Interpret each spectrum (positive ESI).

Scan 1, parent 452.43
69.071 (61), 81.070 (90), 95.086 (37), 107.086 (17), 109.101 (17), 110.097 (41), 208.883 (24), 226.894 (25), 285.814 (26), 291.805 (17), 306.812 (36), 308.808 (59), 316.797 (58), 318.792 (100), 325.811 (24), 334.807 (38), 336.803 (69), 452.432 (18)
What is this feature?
Low-mass fragments fit 110.097 C7H12N+, 109.101 C8H13+, 107.086 C8H11+, 95.086 C7H11+, 81.070 C6H9+. Retention 10.5 min.

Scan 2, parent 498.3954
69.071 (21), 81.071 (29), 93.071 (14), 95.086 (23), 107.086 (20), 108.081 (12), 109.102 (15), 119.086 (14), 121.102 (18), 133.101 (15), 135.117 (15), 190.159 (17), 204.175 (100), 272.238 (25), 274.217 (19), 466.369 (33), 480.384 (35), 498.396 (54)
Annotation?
Low-mass fragments fit 135.117 C10H15+, 133.101 C10H13+, 121.102 C9H13+, 119.086 C9H11+, 109.102 C8H13+, 108.081 C7H10N+, 107.086 C8H11+, 95.086 C7H11+, 93.071 C7H9+. Retention 10.5 min.

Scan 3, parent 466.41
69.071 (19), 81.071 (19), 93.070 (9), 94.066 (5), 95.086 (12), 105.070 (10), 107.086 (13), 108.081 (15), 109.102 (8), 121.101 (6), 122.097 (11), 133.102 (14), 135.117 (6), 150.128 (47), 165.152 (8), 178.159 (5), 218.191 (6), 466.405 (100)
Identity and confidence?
Low-mass fragments fit 150.128 C10H16N+, 135.117 C10H15+, 133.102 C10H13+, 122.097 C8H12N+, 121.101 C9H13+, 109.102 C8H13+, 108.081 C7H10N+, 107.086 C8H11+, 105.070 C8H9+, 95.086 C7H11+, 94.066 C6H8N+, 93.070 C7H9+. Retention 10.5 min.

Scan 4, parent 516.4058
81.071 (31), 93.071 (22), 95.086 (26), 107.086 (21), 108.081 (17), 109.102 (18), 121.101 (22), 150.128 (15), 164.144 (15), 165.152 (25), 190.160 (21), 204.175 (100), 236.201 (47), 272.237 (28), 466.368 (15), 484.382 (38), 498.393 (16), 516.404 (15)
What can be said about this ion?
Low-mass fragments fit 164.144 C11H18N+, 150.128 C10H16N+, 121.101 C9H13+, 109.102 C8H13+, 108.081 C7H10N+, 107.086 C8H11+, 93.071 C7H9+. Retention 10.5 min.

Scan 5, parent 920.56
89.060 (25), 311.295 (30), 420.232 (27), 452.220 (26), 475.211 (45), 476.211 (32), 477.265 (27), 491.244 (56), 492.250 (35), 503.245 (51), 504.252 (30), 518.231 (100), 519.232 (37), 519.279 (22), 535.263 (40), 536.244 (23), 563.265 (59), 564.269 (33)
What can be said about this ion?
Likely formula C55H74N4O8 ([M+H]+, ion C55H75N4O8+). The selected precursor is its M+1 isotope peak. Retention 10.6 min.

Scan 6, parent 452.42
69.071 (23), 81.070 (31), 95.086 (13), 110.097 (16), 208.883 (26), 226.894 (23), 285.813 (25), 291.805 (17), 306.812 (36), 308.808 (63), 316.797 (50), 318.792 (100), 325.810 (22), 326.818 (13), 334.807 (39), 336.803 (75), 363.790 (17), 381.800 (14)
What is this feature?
Low-mass fragments fit 110.097 C7H12N+, 95.086 C7H11+, 81.070 C6H9+. Retention 10.6 min.

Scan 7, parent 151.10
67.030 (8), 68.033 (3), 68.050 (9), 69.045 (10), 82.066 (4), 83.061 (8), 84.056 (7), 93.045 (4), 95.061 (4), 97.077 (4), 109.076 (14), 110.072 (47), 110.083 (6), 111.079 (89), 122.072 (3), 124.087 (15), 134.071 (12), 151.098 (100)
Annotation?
Low-mass fragments fit 110.072 C5H8N3+, 109.076 C6H9N2+, 84.056 C3H6N3+, 83.061 C4H7N2+, 82.066 C5H8N+, 69.045 C3H5N2+. Commonly read as 110.072 (histidine immonium), though other structures fit. Retention 10.6 min.

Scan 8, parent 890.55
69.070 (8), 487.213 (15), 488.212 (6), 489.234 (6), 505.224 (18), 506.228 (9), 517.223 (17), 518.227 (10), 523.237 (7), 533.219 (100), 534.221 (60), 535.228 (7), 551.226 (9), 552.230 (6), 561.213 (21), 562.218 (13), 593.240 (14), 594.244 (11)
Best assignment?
Likely formula C54H72N4O7 ([M+H]+, ion C54H73N4O7+). The selected precursor is its M+1 isotope peak. Retention 10.7 min.

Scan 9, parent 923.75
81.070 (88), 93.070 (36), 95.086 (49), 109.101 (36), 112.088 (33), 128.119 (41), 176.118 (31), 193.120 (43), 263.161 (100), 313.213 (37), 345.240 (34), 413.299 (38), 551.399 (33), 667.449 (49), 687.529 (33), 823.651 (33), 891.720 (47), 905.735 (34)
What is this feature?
Low-mass fragments fit 128.119 C6H14N3+, 109.101 C8H13+, 95.086 C7H11+, 93.070 C7H9+, 81.070 C6H9+. Retention 10.7 min.

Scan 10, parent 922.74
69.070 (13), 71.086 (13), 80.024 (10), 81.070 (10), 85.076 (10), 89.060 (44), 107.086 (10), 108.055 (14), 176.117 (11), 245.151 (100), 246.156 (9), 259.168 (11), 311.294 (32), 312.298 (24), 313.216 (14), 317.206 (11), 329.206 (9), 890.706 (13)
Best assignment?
Low-mass fragments fit 107.086 C8H11+, 89.060 C4H9O2+, 85.076 C4H9N2+, 81.070 C6H9+, 71.086 C5H11+, 69.070 C5H9+. Commonly read as 89.060 (polyethylene glycol unit), though other structures fit. Retention 10.8 min.

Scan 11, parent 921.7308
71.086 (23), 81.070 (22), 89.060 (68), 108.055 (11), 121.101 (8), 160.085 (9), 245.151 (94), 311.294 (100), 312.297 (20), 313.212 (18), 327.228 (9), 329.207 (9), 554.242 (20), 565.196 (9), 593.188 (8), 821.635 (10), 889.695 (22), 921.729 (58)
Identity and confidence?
Low-mass fragments fit 121.101 C9H13+, 89.060 C4H9O2+, 81.070 C6H9+, 71.086 C5H11+. Commonly read as 89.060 (polyethylene glycol unit), though other structures fit. Retention 10.8 min.

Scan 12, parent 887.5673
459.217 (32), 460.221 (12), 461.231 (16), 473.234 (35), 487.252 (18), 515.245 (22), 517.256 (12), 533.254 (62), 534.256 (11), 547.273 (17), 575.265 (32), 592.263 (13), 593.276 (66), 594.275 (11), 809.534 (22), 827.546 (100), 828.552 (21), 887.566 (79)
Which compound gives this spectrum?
Unassigned. Retention 10.8 min.

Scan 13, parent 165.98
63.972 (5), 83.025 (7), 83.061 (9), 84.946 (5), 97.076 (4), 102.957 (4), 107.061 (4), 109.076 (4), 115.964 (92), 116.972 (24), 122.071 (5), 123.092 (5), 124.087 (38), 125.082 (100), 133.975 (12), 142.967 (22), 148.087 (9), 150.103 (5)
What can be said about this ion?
No annotation. Retention 10.9 min.

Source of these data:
Source: Euphorbiaceae
Instrument: Q-Exactive Plus
Preparation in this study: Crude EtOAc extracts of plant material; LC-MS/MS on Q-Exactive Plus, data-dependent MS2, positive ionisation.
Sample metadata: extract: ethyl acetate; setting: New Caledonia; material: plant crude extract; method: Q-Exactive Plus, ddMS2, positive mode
Study: New Caledonian Euphorbiaceae part2
